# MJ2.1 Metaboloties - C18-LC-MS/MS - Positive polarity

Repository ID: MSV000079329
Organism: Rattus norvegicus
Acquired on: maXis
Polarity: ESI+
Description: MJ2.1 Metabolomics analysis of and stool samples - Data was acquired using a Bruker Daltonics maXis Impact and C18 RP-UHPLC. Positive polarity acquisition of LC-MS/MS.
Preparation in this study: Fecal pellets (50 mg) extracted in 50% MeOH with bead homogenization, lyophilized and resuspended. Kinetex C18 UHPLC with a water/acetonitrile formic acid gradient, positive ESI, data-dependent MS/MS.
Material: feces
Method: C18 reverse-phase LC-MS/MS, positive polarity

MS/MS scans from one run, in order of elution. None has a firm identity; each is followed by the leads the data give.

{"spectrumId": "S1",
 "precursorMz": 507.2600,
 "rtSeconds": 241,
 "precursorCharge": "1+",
 "peaks": [[171.092,1.00,"C11H11N2+"],[309.159,0.32,"C19H21N2O2+"],[180.102,0.27,"C10H14NO2+"],[382.177,0.23,"C21H24N3O4+"],[154.065,0.20,"C11H8N+"],[235.123,0.17,"C16H15N2+"],[308.150,0.16,"C16H22NO5+"],[507.259,0.15,"C28H35N4O5+ (precursor)"],[215.082,0.15,"C12H11N2O2+"],[203.082,0.13,"C11H11N2O2+"],[307.143,0.11,"C19H19N2O2+"],[434.244,0.10,"C26H32N3O3+"],[483.227,0.07],[178.086,0.07,"C10H12NO2+"],[249.138,0.07,"C17H17N2+"],[126.091,0.06,"C7H12NO+"],[433.236,0.05],[166.087,0.04,"C9H12NO2+"]]}
Tentative composition C28H35N4O5+.

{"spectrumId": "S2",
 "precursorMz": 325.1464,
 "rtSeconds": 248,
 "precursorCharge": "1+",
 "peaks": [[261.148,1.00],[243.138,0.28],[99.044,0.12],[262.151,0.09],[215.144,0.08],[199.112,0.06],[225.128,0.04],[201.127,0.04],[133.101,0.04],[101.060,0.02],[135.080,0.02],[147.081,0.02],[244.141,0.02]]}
Ranked ion formulas (unconfirmed): C17H25O4S+ (88% of fragment height). Top candidate: [M+H]+ of C17H24O4S. If C17H25O4S+: assigned ions: 261.148 C16H21O3+, 243.138 C16H19O2+, 225.128 C16H17O+, 215.144 C15H19O+, 201.127 C14H17O+, 199.112 C14H15O+, 99.044 C5H7O2+.

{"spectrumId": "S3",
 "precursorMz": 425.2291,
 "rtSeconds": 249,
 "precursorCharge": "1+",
 "peaks": [[425.230,1.00,"C24H34NaO5+ (precursor)"],[353.248,0.43],[354.251,0.25],[371.258,0.24],[372.262,0.13],[335.237,0.13],[389.270,0.10],[243.138,0.09,"C16H19O2+"],[307.241,0.08],[145.101,0.06,"C11H13+"],[336.241,0.06],[325.252,0.06],[390.274,0.06],[147.117,0.05,"C11H15+"],[308.245,0.05],[159.117,0.05,"C12H15+"],[197.133,0.04,"C15H17+"],[81.070,0.04,"C6H9+"]]}
[M+Na]+ of C24H34O5; a weak lead is Dehydrocholic acid, CC(CCC(=O)O)C1CCC2C3C(=O)CC4CC(=O)CCC4(C)C3CC(=O)C12C or something close to it.
Ranked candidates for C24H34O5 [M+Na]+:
Dehydrocholic acid, CC(CCC(=O)O)C1CCC2C3C(=O)CC4CC(=O)CCC4(C)C3CC(=O)C12C: 0.11
Telocinobufagin, CC12CCC(O)CC1(O)CCC1C2CCC2(C)C(c3ccc(=O)oc3)CCC12O: 0.08
Gamabufotalin, CC12CCC(O)CC1CCC1C2C(O)CC2(C)C(c3ccc(=O)oc3)CCC12O: 0.08
12alpha-hydroxybufalin, CC12CCC(O)CC1CCC1C2CC(O)C2(C)C(c3ccc(=O)oc3)CCC12O: 0.06
Bufogenin B, CC12CCC(O)CC1CCC1C2CCC2(C)C(c3ccc(=O)oc3)C(O)CC12O: 0.05
not listed: 0.62

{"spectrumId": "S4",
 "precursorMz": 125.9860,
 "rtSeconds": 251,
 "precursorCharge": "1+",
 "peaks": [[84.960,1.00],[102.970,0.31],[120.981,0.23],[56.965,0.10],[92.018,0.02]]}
Probably not a sample metabolite as such: calcium adduct ion, CaC3H4NO2+.

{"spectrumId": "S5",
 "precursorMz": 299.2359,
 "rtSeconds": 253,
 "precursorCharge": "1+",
 "peaks": [[133.065,1.00,"C9H9O+"],[107.049,0.84,"C7H7O+"],[263.106,0.18],[145.065,0.11,"C10H9O+"],[281.117,0.09],[245.096,0.08],[149.060,0.07],[134.068,0.06],[159.080,0.05,"C11H11O+"],[105.070,0.05,"C8H9+"],[235.112,0.04],[121.065,0.04,"C8H9O+"],[108.052,0.04],[264.109,0.03],[299.236,0.03,"C21H31O+ (precursor)"],[246.119,0.03],[248.083,0.02],[237.113,0.02]]}
Tentative composition C21H31O+. A better scan would help confirm this.
Ranked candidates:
5beta-pregnan-3,20-dione, CC(=O)C1CCC2C3CCC4CC(=O)CCC4(C)C3CCC12C as [M+H-H2O]+: 0.10
C=CC1CCC2(C)C(=CCC3C4CCC(=O)C4(C)CCC32)C1 as [M+H]+: 0.04
C=C1CC2C3CC=C4CC(C)CCC4(C)C3CCC2(C)C1=O as [M+H]+: 0.03
CC12CCC3C(CCC4CCCCC43C)C1C=CC2=CC=O as [M+H]+: 0.03
CC1=CC2=CCC3C(CCC4(C)C(C=O)CCC34)C2(C)CC1 as [M+H]+: 0.03
not listed: 0.77

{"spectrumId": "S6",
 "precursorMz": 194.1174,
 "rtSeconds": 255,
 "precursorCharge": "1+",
 "peaks": [[194.118,1.00,"C11H16NO2+ (precursor)"],[135.044,0.57,"C8H7O2+"],[58.066,0.16,"C3H8N+"],[151.075,0.08,"C9H11O2+"],[189.043,0.05],[107.049,0.02],[149.060,0.02],[56.965,0.01]]}
[M]+ of C11H16NO2; best candidate, uncertain: (4-carboxyphenyl)methyl-trimethylazanium, C[N+](C)(C)Cc1ccc(C(=O)O)cc1.
Ranked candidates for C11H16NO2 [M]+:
(4-carboxyphenyl)methyl-trimethylazanium, C[N+](C)(C)Cc1ccc(C(=O)O)cc1: 0.56
(3-carboxyphenyl)methyl-trimethylazanium, C[N+](C)(C)Cc1cccc(C(=O)O)c1: 0.06
not listed: 0.38

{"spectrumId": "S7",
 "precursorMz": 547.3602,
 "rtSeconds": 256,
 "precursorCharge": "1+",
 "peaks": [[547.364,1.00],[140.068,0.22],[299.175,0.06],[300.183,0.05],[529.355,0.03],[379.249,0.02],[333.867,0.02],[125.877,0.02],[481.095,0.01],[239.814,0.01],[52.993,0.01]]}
Tentative composition C30H52NaO7+. A better scan would help confirm this.

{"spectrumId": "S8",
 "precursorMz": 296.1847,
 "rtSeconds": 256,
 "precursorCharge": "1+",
 "peaks": [[261.148,1.00,"C16H21O3+"],[243.138,0.27,"C16H19O2+"],[135.080,0.14,"C9H11O+"],[99.044,0.10,"C5H7O2+"],[262.152,0.08],[215.143,0.08,"C15H19O+"],[147.080,0.04,"C10H11O+"],[133.101,0.04],[231.138,0.04],[165.091,0.03],[199.112,0.03],[225.128,0.03],[101.060,0.03],[249.149,0.03],[201.127,0.03],[244.141,0.02]]}
Tentative composition C16H26NO4+.

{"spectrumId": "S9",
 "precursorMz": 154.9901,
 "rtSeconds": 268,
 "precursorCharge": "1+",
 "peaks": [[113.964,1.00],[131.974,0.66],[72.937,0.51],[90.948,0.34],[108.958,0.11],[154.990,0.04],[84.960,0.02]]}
Reads as inorganic or metal-containing ion.

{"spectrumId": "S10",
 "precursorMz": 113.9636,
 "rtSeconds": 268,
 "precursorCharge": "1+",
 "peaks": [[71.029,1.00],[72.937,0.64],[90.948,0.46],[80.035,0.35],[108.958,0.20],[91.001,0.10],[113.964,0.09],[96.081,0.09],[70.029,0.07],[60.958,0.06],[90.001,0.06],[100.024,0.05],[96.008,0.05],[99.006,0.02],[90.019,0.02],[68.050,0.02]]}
Unknown.

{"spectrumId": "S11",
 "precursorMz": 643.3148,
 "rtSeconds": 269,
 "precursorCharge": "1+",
 "peaks": [[500.222,1.00,"C26H34N3O5S+"],[275.175,0.75,"C16H23N2O2+"],[375.137,0.64,"C19H23N2O4S+"],[150.091,0.60,"C9H12NO+"],[335.142,0.32],[643.317,0.25,"C33H47N4O7S+ (precursor)"],[126.091,0.25,"C7H12NO+"],[210.058,0.24,"C10H12NO2S+"],[303.170,0.22,"C17H23N2O3+"],[83.086,0.17,"C6H11+"],[440.202,0.15],[180.102,0.15,"C10H14NO2+"],[501.226,0.15],[164.053,0.14,"C9H10NS+"],[164.070,0.14,"C9H10NO2+"],[315.115,0.14,"C17H19N2O2S+"],[166.069,0.13,"C9H12NS+"],[212.073,0.13,"C10H14NO2S+"]]}
Ion C33H47N4O7S+, likely [M+H]+ of C33H46N4O7S; structure open.

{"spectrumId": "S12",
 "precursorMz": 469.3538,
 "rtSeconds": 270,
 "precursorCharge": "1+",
 "peaks": [[415.321,1.00,"C27H43O3+"],[397.310,0.85,"C27H41O2+"],[379.299,0.40,"C27H39O+"],[109.101,0.26,"C8H13+"],[253.195,0.18,"C19H25+"],[416.323,0.14],[145.101,0.14,"C11H13+"],[81.070,0.12,"C6H9+"],[398.315,0.12],[159.117,0.11,"C12H15+"],[95.085,0.11,"C7H11+"],[107.085,0.11,"C8H11+"],[251.180,0.10,"C19H23+"],[119.086,0.10,"C9H11+"],[157.101,0.09,"C12H13+"],[211.148,0.08,"C16H19+"],[197.133,0.08,"C15H17+"],[171.117,0.08,"C13H15+"]]}
Ion C27H49O6+, likely [M+H]+ of C27H48O6; structure open. Class: Steroids and steroid derivatives.

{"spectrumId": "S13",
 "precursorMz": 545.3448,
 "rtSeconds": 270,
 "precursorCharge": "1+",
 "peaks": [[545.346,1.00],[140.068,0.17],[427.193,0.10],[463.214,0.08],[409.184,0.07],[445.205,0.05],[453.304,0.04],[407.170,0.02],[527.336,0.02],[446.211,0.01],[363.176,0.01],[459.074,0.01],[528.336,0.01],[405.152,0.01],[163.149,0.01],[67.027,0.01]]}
Tentative composition C30H50NaO7+.

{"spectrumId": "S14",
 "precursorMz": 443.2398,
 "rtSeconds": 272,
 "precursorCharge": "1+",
 "peaks": [[443.239,1.00,"C24H36NaO6+ (precursor)"],[425.309,0.17],[95.085,0.09,"C7H11+"],[109.101,0.08,"C8H13+"],[81.070,0.08,"C6H9+"],[147.116,0.08,"C11H15+"],[107.085,0.08,"C8H11+"],[159.116,0.07,"C12H15+"],[121.101,0.06,"C9H13+"],[69.070,0.05,"C5H9+"],[145.101,0.05,"C11H13+"],[253.194,0.05],[133.101,0.05,"C10H13+"],[93.070,0.03,"C7H9+"],[157.101,0.03,"C12H13+"],[135.117,0.03,"C10H15+"],[171.117,0.03,"C13H15+"],[185.131,0.02]]}
Tentative composition C24H36NaO6+.

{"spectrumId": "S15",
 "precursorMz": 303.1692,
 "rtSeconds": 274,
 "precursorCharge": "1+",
 "peaks": [[303.169,1.00,"C17H23N2O3+ (precursor)"],[243.149,0.95,"C15H19N2O+"],[166.086,0.13,"C9H12NO2+"],[244.153,0.08],[124.075,0.05,"C7H10NO+"],[230.141,0.05],[287.139,0.04,"C16H19N2O3+"],[95.085,0.03],[148.076,0.03],[285.158,0.02],[180.101,0.02],[121.101,0.02]]}
[M+H]+ of C17H22N2O3; a weak lead is CCC1=C(C)C(=O)NC1=Cc1[nH]c(C)c(CCC(=O)O)c1C or something close to it.
Ranked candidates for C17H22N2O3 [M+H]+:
CCC1=C(C)C(=O)NC1=Cc1[nH]c(C)c(CCC(=O)O)c1C: 0.29
CCC1=C(CC)C(=Cc2[nH]cc(CCC(=O)O)c2C)NC1=O: 0.05
CCC1=C(C)C(=O)NC1=Cc1cc(C)c(CCCC(=O)O)[nH]1: 0.04
not listed: 0.62

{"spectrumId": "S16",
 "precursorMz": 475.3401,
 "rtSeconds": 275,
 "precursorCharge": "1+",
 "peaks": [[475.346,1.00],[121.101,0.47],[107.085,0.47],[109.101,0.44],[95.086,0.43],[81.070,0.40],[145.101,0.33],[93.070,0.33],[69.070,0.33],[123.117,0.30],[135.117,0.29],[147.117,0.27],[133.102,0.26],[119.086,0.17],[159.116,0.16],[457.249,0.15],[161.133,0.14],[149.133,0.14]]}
By mass alone: 161.133 C12H17+, 159.116 C12H15+, 149.133 C11H17+, 147.117 C11H15+, 145.101 C11H13+, 135.117 C10H15+, 133.102 C10H13+, 123.117 C9H15+, 121.101 C9H13+, 119.086 C9H11+, 109.101 C8H13+, 107.085 C8H11+, 95.086 C7H11+, 93.070 C7H9+, 81.070 C6H9+, 69.070 C5H9+. Ranked ion formulas (unconfirmed): C29H47O5+ (93% of fragment height).

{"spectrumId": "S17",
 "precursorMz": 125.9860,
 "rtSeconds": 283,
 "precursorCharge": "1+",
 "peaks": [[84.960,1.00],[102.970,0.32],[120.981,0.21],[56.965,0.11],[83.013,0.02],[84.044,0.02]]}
Probably not a sample metabolite as such: calcium adduct ion, CaC3H4NO2+.

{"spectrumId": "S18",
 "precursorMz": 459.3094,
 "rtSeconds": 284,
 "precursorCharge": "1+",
 "peaks": [[441.297,1.00],[331.189,0.40,"C20H27O4+"],[109.101,0.31,"C8H13+"],[95.086,0.29,"C7H11+"],[81.070,0.24,"C6H9+"],[357.205,0.22,"C22H29O4+"],[107.085,0.21,"C8H11+"],[69.070,0.21,"C5H9+"],[459.316,0.19,"C28H43O5+ (precursor)"],[277.144,0.19,"C16H21O4+"],[121.101,0.18,"C9H13+"],[159.117,0.17,"C12H15+"],[157.101,0.17,"C12H13+"],[173.096,0.10,"C12H13O+"],[123.117,0.10,"C9H15+"],[442.304,0.10],[145.101,0.10,"C11H13+"],[213.127,0.09,"C15H17O+"]]}
Composition C28H43O5+; not identified further.

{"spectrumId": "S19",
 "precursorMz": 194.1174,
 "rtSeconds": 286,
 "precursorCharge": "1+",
 "peaks": [[194.117,1.00,"C11H16NO2+ (precursor)"],[135.044,0.57,"C8H7O2+"],[58.066,0.15,"C3H8N+"],[111.968,0.03],[107.049,0.02,"C7H7O+"],[136.048,0.02],[135.117,0.01]]}
[M]+ of C11H16NO2; best candidate, uncertain: (4-carboxyphenyl)methyl-trimethylazanium, C[N+](C)(C)Cc1ccc(C(=O)O)cc1.
Ranked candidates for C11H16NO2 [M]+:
(4-carboxyphenyl)methyl-trimethylazanium, C[N+](C)(C)Cc1ccc(C(=O)O)cc1: 0.58
(3-carboxyphenyl)methyl-trimethylazanium, C[N+](C)(C)Cc1cccc(C(=O)O)c1: 0.06
not listed: 0.36

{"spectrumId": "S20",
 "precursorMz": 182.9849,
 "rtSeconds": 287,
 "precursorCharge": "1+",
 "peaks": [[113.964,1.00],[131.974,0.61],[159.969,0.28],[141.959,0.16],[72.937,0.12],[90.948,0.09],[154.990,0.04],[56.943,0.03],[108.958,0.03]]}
Reads as inorganic or metal-containing ion.

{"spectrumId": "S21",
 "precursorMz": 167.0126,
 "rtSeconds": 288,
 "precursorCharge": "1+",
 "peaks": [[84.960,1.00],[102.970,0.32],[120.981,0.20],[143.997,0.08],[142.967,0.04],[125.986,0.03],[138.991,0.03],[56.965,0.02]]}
Reads as inorganic or metal-containing ion.

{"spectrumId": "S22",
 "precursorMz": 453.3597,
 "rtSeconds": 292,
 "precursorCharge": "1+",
 "peaks": [[381.317,1.00,"C27H41O+"],[85.065,0.74,"C5H9O+"],[121.101,0.71,"C9H13+"],[125.096,0.70,"C8H13O+"],[119.085,0.34,"C9H11+"],[283.241,0.32],[107.086,0.30,"C8H11+"],[81.070,0.28,"C6H9+"],[95.085,0.28,"C7H11+"],[159.117,0.28,"C12H15+"],[253.196,0.26],[109.101,0.25,"C8H13+"],[213.164,0.24,"C16H21+"],[187.147,0.23],[201.164,0.22,"C15H21+"],[135.117,0.22,"C10H15+"],[93.070,0.21,"C7H9+"],[69.070,0.20,"C5H9+"]]}
[M+H]+ of C27H48O5; a weak lead is 5beta-Bufol, CC(CCCC(C)(O)CO)C1CCC2C3C(O)CC4CC(O)CCC4(C)C3CC(O)C12C or something close to it.

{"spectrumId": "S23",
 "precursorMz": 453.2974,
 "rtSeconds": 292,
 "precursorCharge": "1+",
 "peaks": [[453.298,1.00,"C27H42NaO4+ (precursor)"],[381.316,0.11],[85.065,0.04,"C5H9O+"],[159.117,0.04,"C12H15+"],[121.101,0.04,"C9H13+"],[125.096,0.04,"C8H13O+"],[133.101,0.04,"C10H13+"],[147.117,0.04,"C11H15+"],[109.101,0.04,"C8H13+"],[95.085,0.03,"C7H11+"],[145.101,0.03,"C11H13+"],[107.086,0.03,"C8H11+"],[105.070,0.03,"C8H9+"],[119.085,0.03,"C9H11+"],[253.196,0.03,"C19H25+"],[81.070,0.02,"C6H9+"],[229.195,0.02,"C17H25+"],[213.165,0.02,"C16H21+"]]}
Tentative composition C27H42NaO4+. This ion alone may not settle the call.

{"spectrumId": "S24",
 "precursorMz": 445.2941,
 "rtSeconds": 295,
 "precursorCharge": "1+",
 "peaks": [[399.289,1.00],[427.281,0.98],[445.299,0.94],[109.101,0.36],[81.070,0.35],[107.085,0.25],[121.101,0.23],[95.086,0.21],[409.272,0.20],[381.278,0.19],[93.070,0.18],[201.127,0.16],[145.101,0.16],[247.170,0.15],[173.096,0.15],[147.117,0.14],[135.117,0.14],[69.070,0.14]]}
Mass differences fit 2 H2O to 409.272, CH2O2 to 399.289, CH2O2 + H2O to 381.278. By mass alone: 147.117 C11H15+, 145.101 C11H13+, 135.117 C10H15+, 121.101 C9H13+, 109.101 C8H13+, 107.085 C8H11+, 95.086 C7H11+, 93.070 C7H9+, 81.070 C6H9+, 69.070 C5H9+. Ranked ion formulas (unconfirmed): C25H42NaO5+ (100% of fragment height).

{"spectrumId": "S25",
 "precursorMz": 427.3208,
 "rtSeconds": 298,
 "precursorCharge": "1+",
 "peaks": [[355.263,1.00,"C24H35O2+"],[109.101,0.79,"C8H13+"],[356.267,0.61],[427.324,0.47,"C28H43O3+ (precursor)"],[107.086,0.45,"C8H11+"],[69.070,0.39,"C5H9+"],[373.276,0.34,"C24H37O3+"],[81.070,0.30,"C6H9+"],[409.316,0.29],[95.085,0.26,"C7H11+"],[121.101,0.25,"C9H13+"],[159.116,0.24,"C12H15+"],[199.148,0.21,"C15H19+"],[374.276,0.21],[93.070,0.20,"C7H9+"],[173.132,0.20,"C13H17+"],[201.127,0.19,"C14H17O+"],[105.070,0.18,"C8H9+"]]}
Tentative composition C28H43O3+.
